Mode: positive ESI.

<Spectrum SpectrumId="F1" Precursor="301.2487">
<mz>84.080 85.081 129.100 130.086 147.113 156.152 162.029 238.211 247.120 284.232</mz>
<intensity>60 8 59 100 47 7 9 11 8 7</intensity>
<assignment>"C5H10N+" "" "C6H13N2O+" "C6H12NO2+" "C6H15N2O2+" "" "" "" "" ""</assignment>
</Spectrum>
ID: Tentatively Lys-C10:0, CCCCCCCCCC(=O)NC(CCCCN)C(=O)O (C16H32N2O3, [M+H]+). Class: Carboxylic acids and derivatives. Eluted at 321 s.
Structure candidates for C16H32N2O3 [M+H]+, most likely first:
Lys-C10:0, CCCCCCCCCC(=O)NC(CCCCN)C(=O)O (63%)
something else (37%)

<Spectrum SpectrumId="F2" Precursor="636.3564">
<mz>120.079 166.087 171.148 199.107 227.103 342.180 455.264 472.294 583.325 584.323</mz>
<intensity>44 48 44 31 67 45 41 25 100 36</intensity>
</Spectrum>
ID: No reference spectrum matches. No confident formula. Eluted at 331 s.

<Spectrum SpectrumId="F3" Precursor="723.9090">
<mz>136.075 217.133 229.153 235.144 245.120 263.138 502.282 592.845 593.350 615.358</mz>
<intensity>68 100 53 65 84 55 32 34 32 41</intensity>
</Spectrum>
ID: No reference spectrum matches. No confident formula. Eluted at 335 s.

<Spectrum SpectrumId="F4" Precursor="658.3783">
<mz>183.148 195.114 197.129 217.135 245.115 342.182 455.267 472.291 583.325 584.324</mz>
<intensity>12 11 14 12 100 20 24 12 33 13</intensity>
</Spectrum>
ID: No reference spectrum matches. No confident formula. Eluted at 336 s.

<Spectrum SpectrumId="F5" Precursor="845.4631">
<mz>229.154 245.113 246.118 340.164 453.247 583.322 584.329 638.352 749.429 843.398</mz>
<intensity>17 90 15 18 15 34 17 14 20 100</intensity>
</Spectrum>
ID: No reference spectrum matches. No confident formula. Eluted at 343 s.

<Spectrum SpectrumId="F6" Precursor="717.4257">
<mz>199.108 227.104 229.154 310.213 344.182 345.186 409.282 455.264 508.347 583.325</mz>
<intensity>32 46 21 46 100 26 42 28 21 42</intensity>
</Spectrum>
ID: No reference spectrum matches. No confident formula. Eluted at 346 s.

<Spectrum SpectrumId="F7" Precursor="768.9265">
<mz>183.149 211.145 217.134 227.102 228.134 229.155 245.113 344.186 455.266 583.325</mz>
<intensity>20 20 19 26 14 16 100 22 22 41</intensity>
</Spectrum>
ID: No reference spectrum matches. No confident formula. Eluted at 353 s.

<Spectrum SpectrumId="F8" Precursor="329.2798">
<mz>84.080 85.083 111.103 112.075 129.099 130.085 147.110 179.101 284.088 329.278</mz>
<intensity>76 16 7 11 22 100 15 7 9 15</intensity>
<assignment>"C5H10N+" "" "" "C6H10NO+" "" "C6H12NO2+" "" "" "" "C18H37N2O3+ (precursor)"</assignment>
</Spectrum>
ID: [M+H]+ of C18H36N2O3; a weak lead is Lys-C12:0, CCCCCCCCCCCC(=O)NC(CCCCN)C(=O)O or something close to it. Class: Carboxylic acids and derivatives. Eluted at 358 s.
Structure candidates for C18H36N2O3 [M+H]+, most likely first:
Lys-C12:0, CCCCCCCCCCCC(=O)NC(CCCCN)C(=O)O (32%)
something else (68%)

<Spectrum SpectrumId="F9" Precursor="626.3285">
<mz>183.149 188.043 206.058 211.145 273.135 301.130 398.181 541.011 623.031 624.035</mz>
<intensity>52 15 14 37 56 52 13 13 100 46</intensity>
<assignment>"C10H19N2O+" "" "" "C16H19+" "" "" "C20H24N5O4+" "" "" ""</assignment>
</Spectrum>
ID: Ion C31H44N7O7+, likely [M+H]+ of C31H43N7O7; structure open. Eluted at 360 s.

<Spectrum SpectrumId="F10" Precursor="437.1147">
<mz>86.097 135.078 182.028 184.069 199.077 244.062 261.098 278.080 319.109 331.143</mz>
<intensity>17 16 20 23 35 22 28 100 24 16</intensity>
<assignment>"C5H12N+" "" "" "" "C10H15O2S+" "" "C15H14N2NaO+" "" "" ""</assignment>
</Spectrum>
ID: Tentatively nafcillin, CCOc1ccc2ccccc2c1C(O)=NC1C(=O)N2C1SC(C)(C)C2C(=O)O (C21H22N2O5S, [M+Na]+). Eluted at 365 s.
Structure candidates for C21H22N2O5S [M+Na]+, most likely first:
nafcillin, CCOc1ccc2ccccc2c1C(O)=NC1C(=O)N2C1SC(C)(C)C2C(=O)O (58%)
CCOc1ccc2ccccc2c1NC(=O)C1C(=O)N2C1SC(C)(C)C2C(=O)O (17%)
something else (25%)

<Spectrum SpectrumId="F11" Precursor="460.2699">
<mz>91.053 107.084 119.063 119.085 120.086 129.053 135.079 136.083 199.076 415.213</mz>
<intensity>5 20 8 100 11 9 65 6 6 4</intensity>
<assignment>"C7H7+" "C8H11+" "" "C9H11+" "" "C6H9O3+" "C9H11O+" "" "C13H11O2+" ""</assignment>
</Spectrum>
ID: The ion is C26H38NO6+. This scan alone may not settle the call. Eluted at 368 s.

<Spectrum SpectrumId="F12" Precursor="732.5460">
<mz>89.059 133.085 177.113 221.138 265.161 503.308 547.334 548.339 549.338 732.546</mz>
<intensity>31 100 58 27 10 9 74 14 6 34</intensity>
<assignment>"C4H9O2+" "C6H13O3+" "C8H17O4+" "C10H21O5+" "C12H25O6+" "" "C24H51O13+" "" "" "C36H78NO13+ (precursor)"</assignment>
</Spectrum>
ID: Ion C36H78NO13+, likely [M+NH4]+ of C36H74O13; structure open. Class: Organooxygen compounds. Eluted at 384 s.
Structure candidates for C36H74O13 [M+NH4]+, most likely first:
CCCCCCCCCCCCOCCOCCOCCOCCOCCOCCOCCOCCOCCOCCOCCOCCO (24%)
CCCCCCCCCCC(C)OCCOCCOCCOCCOCCOCCOCCOCCOCCOCCOCCOCCO (in silico) (4%)
something else (72%)

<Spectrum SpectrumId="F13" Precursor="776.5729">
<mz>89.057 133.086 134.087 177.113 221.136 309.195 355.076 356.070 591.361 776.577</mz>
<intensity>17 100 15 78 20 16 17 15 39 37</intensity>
<assignment>"" "C6H13O3+" "" "" "C10H21O5+" "" "" "" "C26H55O14+" "C38H82NO14+ (precursor)"</assignment>
</Spectrum>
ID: Tentative composition C38H82NO14+. The call may need more than this one scan. Eluted at 384 s.

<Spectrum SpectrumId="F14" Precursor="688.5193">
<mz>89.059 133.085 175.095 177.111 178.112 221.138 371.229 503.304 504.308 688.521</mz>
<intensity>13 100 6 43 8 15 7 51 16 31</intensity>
<assignment>"C4H9O2+" "C6H13O3+" "C8H15O4+" "C8H17O4+" "" "C10H21O5+" "" "C22H47O12+" "" "C34H74NO12+ (precursor)"</assignment>
</Spectrum>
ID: Ion C34H74NO12+, likely [M+NH4]+ of C34H70O12; structure open. Class: Organooxygen compounds. Eluted at 384 s.

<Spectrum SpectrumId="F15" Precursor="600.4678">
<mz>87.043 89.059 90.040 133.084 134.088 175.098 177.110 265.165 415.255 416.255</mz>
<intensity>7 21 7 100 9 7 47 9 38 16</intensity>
<assignment>"C4H7O2+" "C4H9O2+" "" "C6H13O3+" "" "" "C8H17O4+" "C12H25O6+" "C18H39O10+" ""</assignment>
</Spectrum>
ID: Likely Polidocanol, CCCCCCCCCCCCOCCOCCOCCOCCOCCOCCOCCOCCOCCO or a close isomer (C30H62O10, [M+NH4]+). Class: Organooxygen compounds. Eluted at 385 s.
Structure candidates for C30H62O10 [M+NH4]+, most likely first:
Polidocanol, CCCCCCCCCCCCOCCOCCOCCOCCOCCOCCOCCOCCOCCO (70%)
something else (30%)

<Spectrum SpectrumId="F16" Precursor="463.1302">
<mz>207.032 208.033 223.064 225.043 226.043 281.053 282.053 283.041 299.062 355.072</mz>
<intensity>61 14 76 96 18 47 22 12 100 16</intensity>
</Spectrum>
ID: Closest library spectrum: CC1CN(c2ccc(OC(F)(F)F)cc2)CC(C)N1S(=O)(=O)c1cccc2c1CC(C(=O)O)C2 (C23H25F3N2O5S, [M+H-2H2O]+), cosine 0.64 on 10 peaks; too weak to name it. No confident formula. Eluted at 388 s.

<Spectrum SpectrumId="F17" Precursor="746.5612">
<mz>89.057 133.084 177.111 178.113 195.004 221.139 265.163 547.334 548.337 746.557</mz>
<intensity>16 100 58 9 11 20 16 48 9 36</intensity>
<assignment>"" "C6H13O3+" "C8H17O4+" "" "" "" "C12H25O6+" "C24H51O13+" "" "C37H80NO13+ (precursor)"</assignment>
</Spectrum>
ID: Tentative composition C37H80NO13+. Eluted at 389 s.

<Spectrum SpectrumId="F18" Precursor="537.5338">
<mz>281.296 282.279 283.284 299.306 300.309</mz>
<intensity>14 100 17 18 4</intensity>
<assignment>"C18H37N2+" "C18H36NO+" "" "C18H39N2O+" ""</assignment>
</Spectrum>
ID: [M+H]+ of C34H68N2O2; a weak lead is N-[2-(hexadecanoylamino)ethyl]hexadecanamide, CCCCCCCCCCCCCCCC(=O)NCCNC(=O)CCCCCCCCCCCCCCC or something close to it. Eluted at 395 s.
Structure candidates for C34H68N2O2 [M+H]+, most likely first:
N-[2-(hexadecanoylamino)ethyl]hexadecanamide, CCCCCCCCCCCCCCCC(=O)NCCNC(=O)CCCCCCCCCCCCCCC (68%)
something else (32%)

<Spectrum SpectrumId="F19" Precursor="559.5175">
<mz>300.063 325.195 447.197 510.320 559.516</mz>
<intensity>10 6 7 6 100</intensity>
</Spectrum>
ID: The ion is C34H68N2NaO2+. Another ion of the same compound would help confirm this. Eluted at 401 s.

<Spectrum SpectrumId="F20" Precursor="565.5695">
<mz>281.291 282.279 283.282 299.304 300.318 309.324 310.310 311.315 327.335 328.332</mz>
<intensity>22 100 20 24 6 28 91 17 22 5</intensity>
<assignment>"" "C18H36NO+" "" "C18H39N2O+" "" "C20H41N2+" "C20H40NO+" "" "C20H43N2O+" ""</assignment>
</Spectrum>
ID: Likely N-[2-(hexadecanoylamino)ethyl]octadecanamide, CCCCCCCCCCCCCCCCCC(=O)NCCNC(=O)CCCCCCCCCCCCCCC or a close isomer (C36H72N2O2, [M+H]+). Eluted at 402 s.
Structure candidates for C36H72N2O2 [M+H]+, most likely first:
N-[2-(hexadecanoylamino)ethyl]octadecanamide, CCCCCCCCCCCCCCCCCC(=O)NCCNC(=O)CCCCCCCCCCCCCCC (73%)
something else (27%)

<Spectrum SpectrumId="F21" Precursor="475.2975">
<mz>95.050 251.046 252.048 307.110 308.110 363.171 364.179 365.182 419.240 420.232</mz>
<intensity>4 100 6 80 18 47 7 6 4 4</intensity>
<assignment>"" "" "" "C16H20O4P+" "" "C20H28O4P+" "" "" "" ""</assignment>
</Spectrum>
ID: Ion C28H44O4P+, likely [M+H]+ of C28H43O4P; structure open. Class: Organic phosphoric acids and derivatives. Eluted at 405 s.
Structure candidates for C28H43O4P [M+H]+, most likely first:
bis(2,4-ditert-butylphenyl) hydrogen phosphate, CC(C)(C)c1ccc(OP(=O)(O)Oc2ccc(C(C)(C)C)cc2C(C)(C)C)c(C(C)(C)C)c1 (30%)
bis(2,6-ditert-butylphenyl) hydrogen phosphate, CC(C)(C)c1cccc(C(C)(C)C)c1OP(=O)(O)Oc1c(C(C)(C)C)cccc1C(C)(C)C (7%)
CC(C)(C)CC(C)(C)c1ccc(OP(=O)(O)Oc2ccc(C(C)(C)CC(C)(C)C)cc2)cc1 (4%)
bis(3,5-ditert-butylphenyl) hydrogen phosphate, CC(C)(C)c1cc(OP(=O)(O)Oc2cc(C(C)(C)C)cc(C(C)(C)C)c2)cc(C(C)(C)C)c1 (3%)
something else (56%)

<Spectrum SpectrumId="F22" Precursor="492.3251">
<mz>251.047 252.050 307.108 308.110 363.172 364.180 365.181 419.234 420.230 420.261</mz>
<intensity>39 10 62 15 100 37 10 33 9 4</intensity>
<assignment>"" "" "C16H20O4P+" "" "C20H28O4P+" "" "" "C24H36O4P+" "C23H35NO4P+" "C24H39NO3P+"</assignment>
</Spectrum>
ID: Tentatively bis(2,4-ditert-butylphenyl) hydrogen phosphate, CC(C)(C)c1ccc(OP(=O)(O)Oc2ccc(C(C)(C)C)cc2C(C)(C)C)c(C(C)(C)C)c1 (C28H43O4P, [M+NH4]+). Class: Organic phosphoric acids and derivatives. Eluted at 405 s.
Structure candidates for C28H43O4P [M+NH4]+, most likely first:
bis(2,4-ditert-butylphenyl) hydrogen phosphate, CC(C)(C)c1ccc(OP(=O)(O)Oc2ccc(C(C)(C)C)cc2C(C)(C)C)c(C(C)(C)C)c1 (63%)
bis(2,6-ditert-butylphenyl) hydrogen phosphate, CC(C)(C)c1cccc(C(C)(C)C)c1OP(=O)(O)Oc1c(C(C)(C)C)cccc1C(C)(C)C (4%)
bis(3,5-ditert-butylphenyl) hydrogen phosphate, CC(C)(C)c1cc(OP(=O)(O)Oc2cc(C(C)(C)C)cc(C(C)(C)C)c2)cc(C(C)(C)C)c1 (3%)
something else (30%)

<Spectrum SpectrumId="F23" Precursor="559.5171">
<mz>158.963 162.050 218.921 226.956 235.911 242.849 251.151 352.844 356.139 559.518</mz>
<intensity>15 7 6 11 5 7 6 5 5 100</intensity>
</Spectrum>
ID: The ion is C34H68N2NaO2+. Another ion of the same compound would help confirm this. Eluted at 423 s.

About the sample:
Organism: Staphylococcus aureus
Mass spectrometer: impact
Study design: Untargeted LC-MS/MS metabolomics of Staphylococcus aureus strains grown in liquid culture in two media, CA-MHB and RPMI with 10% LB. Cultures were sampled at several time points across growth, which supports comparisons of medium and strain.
This injection: method: positive polarity, MS2; strain: D712; time: 1.50 h; medium: CA-MHB
Study: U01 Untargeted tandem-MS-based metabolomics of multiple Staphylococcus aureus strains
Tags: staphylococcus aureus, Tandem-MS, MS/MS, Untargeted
